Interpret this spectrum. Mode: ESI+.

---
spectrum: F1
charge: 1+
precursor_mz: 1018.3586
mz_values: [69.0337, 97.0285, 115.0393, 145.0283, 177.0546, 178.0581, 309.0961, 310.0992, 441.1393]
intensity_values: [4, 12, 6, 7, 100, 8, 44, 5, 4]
Small ions: 115.0393 C5H7O3+, 97.0285 C5H5O2+. No formula scored well. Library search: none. It comes off at 2.1 min.

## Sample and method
Sample origin: Mus musculus
Acquired on: Q Exactive
Method: C18 UHPLC, Q Exactive, positive mode
Strain: C57BL/6N
Material: feces
Title: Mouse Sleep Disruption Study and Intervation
Keywords: Sleep Disruption
